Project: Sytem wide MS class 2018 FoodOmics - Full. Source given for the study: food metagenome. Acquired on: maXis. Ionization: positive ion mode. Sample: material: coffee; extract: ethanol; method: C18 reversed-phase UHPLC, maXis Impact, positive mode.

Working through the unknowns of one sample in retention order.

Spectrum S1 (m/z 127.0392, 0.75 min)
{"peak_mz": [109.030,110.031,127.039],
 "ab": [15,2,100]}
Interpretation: Best ion formula, uncertain: C6H7O3+. A better scan would help confirm this.

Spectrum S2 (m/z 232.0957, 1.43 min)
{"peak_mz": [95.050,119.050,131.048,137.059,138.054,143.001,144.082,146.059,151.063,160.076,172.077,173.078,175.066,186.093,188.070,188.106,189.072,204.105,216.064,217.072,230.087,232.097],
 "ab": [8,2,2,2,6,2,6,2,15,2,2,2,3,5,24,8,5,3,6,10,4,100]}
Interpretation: Ion C13H14NO3+, likely [M+H]+ of C13H13NO3; structure open. A better scan would help confirm this.
Annotated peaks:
  232.097: C13H14NO3+ precursor
  188.106: C12H14NO+ (CO2 lost)
  188.070: C11H10NO2+ (C2H4O lost)
  172.077: C11H10NO+ (C2H4O2 lost)
  160.076: C10H10NO+ (C3H4O2 lost)
  151.063: C8H9NO2+•
  138.054: C7H8NO2+ (C6H6O lost)
  137.059: C8H9O2+ (C5H5NO lost)
  95.050: C6H7O+ (C7H7NO2 lost)

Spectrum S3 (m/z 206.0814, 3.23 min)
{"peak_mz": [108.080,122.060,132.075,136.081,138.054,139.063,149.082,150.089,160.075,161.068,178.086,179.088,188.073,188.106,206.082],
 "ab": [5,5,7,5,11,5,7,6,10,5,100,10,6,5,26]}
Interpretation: Best ion formula, uncertain: C11H12NO3+. The call may need more than this one scan.
Annotated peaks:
  206.082: C11H12NO3+ precursor
  178.086: C10H12NO2+ (CO lost)
  160.075: C10H10NO+ (CH2O2 lost)
  122.060: C7H8NO+ (C4H4O2 lost)
  108.080: C7H10N+ (C4H2O3 lost)

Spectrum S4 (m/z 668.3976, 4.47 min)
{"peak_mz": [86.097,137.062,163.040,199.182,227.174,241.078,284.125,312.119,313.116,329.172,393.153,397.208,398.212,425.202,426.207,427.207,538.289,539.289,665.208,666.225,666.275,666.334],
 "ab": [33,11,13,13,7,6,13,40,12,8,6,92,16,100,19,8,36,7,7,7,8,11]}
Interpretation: By mass alone: 86.097 C5H12N+.

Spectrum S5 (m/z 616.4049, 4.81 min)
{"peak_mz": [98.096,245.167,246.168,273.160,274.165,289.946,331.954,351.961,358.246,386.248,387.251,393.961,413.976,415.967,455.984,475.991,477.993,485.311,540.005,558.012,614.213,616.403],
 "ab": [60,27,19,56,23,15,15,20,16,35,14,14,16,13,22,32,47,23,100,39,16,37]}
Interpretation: By mass alone: 98.096 C6H12N+.
